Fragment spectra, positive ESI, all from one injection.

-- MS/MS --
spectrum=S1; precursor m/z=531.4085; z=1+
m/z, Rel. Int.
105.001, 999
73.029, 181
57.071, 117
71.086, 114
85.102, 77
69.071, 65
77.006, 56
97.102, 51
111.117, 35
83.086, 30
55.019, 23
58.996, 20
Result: Low-mass fragments fit 97.102 C7H13+, 85.102 C6H13+. It comes off at 58.0 min.

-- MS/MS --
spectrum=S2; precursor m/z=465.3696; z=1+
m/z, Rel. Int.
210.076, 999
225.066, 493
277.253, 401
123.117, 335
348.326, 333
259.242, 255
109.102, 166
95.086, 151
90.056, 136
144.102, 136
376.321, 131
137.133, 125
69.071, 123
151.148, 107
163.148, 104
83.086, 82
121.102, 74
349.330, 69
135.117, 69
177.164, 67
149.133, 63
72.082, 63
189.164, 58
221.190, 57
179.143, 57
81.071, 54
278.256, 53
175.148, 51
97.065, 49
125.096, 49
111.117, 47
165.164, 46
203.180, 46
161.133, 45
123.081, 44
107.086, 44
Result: Low-mass fragments fit 163.148 C12H19+, 151.148 C11H19+, 149.133 C11H17+, 144.102 C7H14NO2+, 137.133 C10H17+, 135.117 C10H15+, 123.117 C9H15+, 121.102 C9H13+, 109.102 C8H13+, 95.086 C7H11+, 90.056 C3H8NO2+. It comes off at 58.0 min.

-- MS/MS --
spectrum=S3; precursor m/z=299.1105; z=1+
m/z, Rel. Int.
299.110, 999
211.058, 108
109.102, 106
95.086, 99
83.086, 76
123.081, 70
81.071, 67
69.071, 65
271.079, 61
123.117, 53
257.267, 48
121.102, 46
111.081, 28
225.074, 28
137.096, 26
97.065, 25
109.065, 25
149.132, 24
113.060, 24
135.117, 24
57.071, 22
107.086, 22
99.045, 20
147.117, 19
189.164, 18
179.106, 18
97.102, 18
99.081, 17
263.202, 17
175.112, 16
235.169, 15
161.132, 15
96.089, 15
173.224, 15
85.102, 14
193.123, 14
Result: Low-mass fragments fit 161.132 C12H17+, 147.117 C11H15+, 137.096 C9H13O+, 135.117 C10H15+, 123.081 C8H11O+, 121.102 C9H13+, 113.060 C6H9O2+, 111.081 C7H11O+, 109.102 C8H13+, 109.065 C7H9O+, 107.086 C8H11+, 99.081 C6H11O+, 99.045 C5H7O2+, 97.102 C7H13+, 97.065 C6H9O+, 95.086 C7H11+, 85.102 C6H13+. It comes off at 58.0 min.

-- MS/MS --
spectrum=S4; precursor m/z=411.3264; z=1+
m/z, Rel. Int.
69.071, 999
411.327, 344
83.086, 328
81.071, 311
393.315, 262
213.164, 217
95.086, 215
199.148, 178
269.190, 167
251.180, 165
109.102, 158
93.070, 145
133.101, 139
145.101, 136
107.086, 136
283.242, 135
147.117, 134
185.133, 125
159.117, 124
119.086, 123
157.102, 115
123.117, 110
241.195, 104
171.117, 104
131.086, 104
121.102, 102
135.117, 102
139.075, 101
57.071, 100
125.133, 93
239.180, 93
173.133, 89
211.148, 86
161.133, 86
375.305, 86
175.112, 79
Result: Low-mass fragments fit 173.133 C13H17+, 171.117 C13H15+, 161.133 C12H17+, 159.117 C12H15+, 157.102 C12H13+, 147.117 C11H15+, 145.101 C11H13+, 135.117 C10H15+, 133.101 C10H13+, 131.086 C10H11+, 125.133 C9H17+, 123.117 C9H15+, 121.102 C9H13+, 119.086 C9H11+, 109.102 C8H13+, 107.086 C8H11+, 95.086 C7H11+, 93.070 C7H9+. It comes off at 58.1 min.

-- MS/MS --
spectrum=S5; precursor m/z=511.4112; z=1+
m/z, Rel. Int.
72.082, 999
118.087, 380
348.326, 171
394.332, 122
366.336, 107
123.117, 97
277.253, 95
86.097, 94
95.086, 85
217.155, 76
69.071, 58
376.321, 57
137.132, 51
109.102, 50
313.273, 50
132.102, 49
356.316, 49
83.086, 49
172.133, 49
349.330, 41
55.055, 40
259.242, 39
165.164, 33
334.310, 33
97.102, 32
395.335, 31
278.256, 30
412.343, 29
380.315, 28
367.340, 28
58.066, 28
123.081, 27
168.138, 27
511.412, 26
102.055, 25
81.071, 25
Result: Low-mass fragments fit 137.132 C10H17+, 123.117 C9H15+, 118.087 C5H12NO2+, 109.102 C8H13+, 95.086 C7H11+. It comes off at 58.1 min.

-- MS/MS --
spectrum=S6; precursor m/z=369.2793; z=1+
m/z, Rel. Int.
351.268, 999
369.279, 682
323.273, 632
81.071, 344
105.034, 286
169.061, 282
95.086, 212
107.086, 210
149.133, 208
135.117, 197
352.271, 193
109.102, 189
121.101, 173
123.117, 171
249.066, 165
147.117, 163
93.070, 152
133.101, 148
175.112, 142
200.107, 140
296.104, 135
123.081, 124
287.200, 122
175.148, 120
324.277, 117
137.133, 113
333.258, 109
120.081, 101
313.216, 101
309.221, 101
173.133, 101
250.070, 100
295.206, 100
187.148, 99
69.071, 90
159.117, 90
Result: Low-mass fragments fit 173.133 C13H17+, 169.061 C7H9N2O3+, 159.117 C12H15+, 149.133 C11H17+, 147.117 C11H15+, 137.133 C10H17+, 135.117 C10H15+, 133.101 C10H13+, 123.117 C9H15+, 123.081 C8H11O+, 121.101 C9H13+, 120.081 C8H10N+, 109.102 C8H13+, 107.086 C8H11+, 95.086 C7H11+, 93.070 C7H9+. It comes off at 58.1 min.

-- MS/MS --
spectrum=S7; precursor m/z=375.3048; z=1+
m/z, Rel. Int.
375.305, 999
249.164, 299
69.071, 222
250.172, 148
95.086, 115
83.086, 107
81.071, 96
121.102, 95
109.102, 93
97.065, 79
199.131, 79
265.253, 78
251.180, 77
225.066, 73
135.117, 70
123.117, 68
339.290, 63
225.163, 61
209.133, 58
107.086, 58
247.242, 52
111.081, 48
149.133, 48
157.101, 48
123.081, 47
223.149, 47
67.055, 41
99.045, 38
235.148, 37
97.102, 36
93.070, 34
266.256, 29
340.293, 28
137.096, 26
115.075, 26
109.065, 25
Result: Low-mass fragments fit 157.101 C12H13+, 149.133 C11H17+, 137.096 C9H13O+, 135.117 C10H15+, 123.117 C9H15+, 123.081 C8H11O+, 121.102 C9H13+, 115.075 C6H11O2+, 111.081 C7H11O+, 109.102 C8H13+, 109.065 C7H9O+, 107.086 C8H11+, 99.045 C5H7O2+, 97.102 C7H13+, 97.065 C6H9O+, 95.086 C7H11+, 93.070 C7H9+. It comes off at 58.1 min.

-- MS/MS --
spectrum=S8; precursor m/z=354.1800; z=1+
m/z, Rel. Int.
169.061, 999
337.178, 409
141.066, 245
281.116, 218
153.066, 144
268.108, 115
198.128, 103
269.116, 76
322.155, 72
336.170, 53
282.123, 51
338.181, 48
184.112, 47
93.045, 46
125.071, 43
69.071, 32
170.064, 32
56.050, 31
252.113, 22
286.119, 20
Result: Low-mass fragments fit 169.061 C7H9N2O3+, 153.066 C7H9N2O2+, 141.066 C6H9N2O2+. It comes off at 58.1 min.

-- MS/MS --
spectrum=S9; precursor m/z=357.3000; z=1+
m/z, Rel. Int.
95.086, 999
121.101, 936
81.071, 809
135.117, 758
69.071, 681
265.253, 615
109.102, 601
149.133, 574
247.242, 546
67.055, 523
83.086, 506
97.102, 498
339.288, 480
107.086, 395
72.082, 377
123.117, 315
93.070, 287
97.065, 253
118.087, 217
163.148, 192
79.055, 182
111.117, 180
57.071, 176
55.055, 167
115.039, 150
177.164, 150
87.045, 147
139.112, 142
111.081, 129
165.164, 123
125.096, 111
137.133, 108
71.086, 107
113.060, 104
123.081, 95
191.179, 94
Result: Low-mass fragments fit 165.164 C12H21+, 149.133 C11H17+, 139.112 C9H15O+, 137.133 C10H17+, 135.117 C10H15+, 125.096 C8H13O+, 123.117 C9H15+, 123.081 C8H11O+, 121.101 C9H13+, 118.087 C5H12NO2+, 115.039 C5H7O3+, 113.060 C6H9O2+, 111.117 C8H15+, 111.081 C7H11O+, 109.102 C8H13+, 107.086 C8H11+, 97.102 C7H13+, 97.065 C6H9O+, 95.086 C7H11+, 93.070 C7H9+, 87.045 C4H7O2+. It comes off at 58.1 min.

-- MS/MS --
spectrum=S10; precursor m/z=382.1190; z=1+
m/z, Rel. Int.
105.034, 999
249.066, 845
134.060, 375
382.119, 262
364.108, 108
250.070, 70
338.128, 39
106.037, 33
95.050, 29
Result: No annotation. It comes off at 58.2 min.

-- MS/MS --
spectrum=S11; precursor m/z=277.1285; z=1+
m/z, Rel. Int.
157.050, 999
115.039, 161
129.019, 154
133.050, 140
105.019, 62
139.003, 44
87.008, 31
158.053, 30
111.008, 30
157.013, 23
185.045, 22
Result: Low-mass fragments fit 157.050 C7H9O4+, 133.050 C5H9O4+, 129.019 C5H5O4+, 115.039 C5H7O3+, 105.019 C3H5O4+. It comes off at 58.2 min.

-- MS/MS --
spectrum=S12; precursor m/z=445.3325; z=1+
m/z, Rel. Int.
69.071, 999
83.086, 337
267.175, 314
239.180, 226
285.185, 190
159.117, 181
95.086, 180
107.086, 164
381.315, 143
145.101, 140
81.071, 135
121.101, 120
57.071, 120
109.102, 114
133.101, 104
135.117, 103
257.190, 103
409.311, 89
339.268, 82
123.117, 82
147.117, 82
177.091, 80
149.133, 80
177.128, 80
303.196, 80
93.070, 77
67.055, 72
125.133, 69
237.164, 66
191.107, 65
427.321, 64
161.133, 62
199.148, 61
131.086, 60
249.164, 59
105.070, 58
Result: Low-mass fragments fit 161.133 C12H17+, 159.117 C12H15+, 149.133 C11H17+, 147.117 C11H15+, 145.101 C11H13+, 135.117 C10H15+, 133.101 C10H13+, 131.086 C10H11+, 125.133 C9H17+, 123.117 C9H15+, 121.101 C9H13+, 109.102 C8H13+, 107.086 C8H11+, 105.070 C8H9+, 95.086 C7H11+, 93.070 C7H9+. It comes off at 58.2 min.

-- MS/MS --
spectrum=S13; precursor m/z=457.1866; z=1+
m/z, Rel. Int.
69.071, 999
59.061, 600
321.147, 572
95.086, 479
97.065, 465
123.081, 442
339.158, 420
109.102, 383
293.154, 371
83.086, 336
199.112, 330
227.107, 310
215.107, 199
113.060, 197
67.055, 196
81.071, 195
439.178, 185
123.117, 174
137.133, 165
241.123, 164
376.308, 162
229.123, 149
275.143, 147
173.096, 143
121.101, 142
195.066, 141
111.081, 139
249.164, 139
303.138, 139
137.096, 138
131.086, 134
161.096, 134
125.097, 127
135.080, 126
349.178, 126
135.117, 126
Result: Low-mass fragments fit 137.133 C10H17+, 137.096 C9H13O+, 135.117 C10H15+, 135.080 C9H11O+, 131.086 C10H11+, 125.097 C8H13O+, 123.117 C9H15+, 123.081 C8H11O+, 121.101 C9H13+, 113.060 C6H9O2+, 111.081 C7H11O+, 109.102 C8H13+, 97.065 C6H9O+, 95.086 C7H11+, 81.071 C6H9+. It comes off at 58.3 min.

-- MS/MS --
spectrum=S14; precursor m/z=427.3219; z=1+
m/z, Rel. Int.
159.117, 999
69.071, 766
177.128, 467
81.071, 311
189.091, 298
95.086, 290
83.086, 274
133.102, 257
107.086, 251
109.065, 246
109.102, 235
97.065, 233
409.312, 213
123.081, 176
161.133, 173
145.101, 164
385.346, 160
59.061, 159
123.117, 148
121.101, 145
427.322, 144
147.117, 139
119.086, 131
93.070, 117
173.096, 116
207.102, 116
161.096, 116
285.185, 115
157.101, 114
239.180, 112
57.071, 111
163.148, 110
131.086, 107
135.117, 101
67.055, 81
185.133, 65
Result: Low-mass fragments fit 163.148 C12H19+, 161.133 C12H17+, 159.117 C12H15+, 157.101 C12H13+, 147.117 C11H15+, 145.101 C11H13+, 135.117 C10H15+, 133.102 C10H13+, 131.086 C10H11+, 123.117 C9H15+, 123.081 C8H11O+, 121.101 C9H13+, 119.086 C9H11+, 109.102 C8H13+, 109.065 C7H9O+, 107.086 C8H11+, 97.065 C6H9O+, 95.086 C7H11+, 93.070 C7H9+. It comes off at 58.3 min.

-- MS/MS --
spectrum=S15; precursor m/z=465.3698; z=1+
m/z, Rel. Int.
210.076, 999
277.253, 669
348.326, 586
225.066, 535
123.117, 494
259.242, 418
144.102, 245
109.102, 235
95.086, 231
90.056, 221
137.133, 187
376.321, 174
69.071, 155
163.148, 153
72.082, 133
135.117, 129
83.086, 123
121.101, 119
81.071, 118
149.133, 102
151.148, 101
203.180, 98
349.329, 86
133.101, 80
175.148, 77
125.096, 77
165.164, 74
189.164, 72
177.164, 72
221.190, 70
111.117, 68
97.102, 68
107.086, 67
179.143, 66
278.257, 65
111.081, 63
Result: Low-mass fragments fit 165.164 C12H21+, 163.148 C12H19+, 151.148 C11H19+, 149.133 C11H17+, 144.102 C7H14NO2+, 137.133 C10H17+, 135.117 C10H15+, 133.101 C10H13+, 125.096 C8H13O+, 123.117 C9H15+, 121.101 C9H13+, 111.117 C8H15+, 111.081 C7H11O+, 109.102 C8H13+, 107.086 C8H11+, 97.102 C7H13+, 95.086 C7H11+, 90.056 C3H8NO2+. It comes off at 58.3 min.

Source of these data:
Source: Aspergillus terreus
Instrument: Q Exactive
Title: FAC-MS A terreus
MassIVE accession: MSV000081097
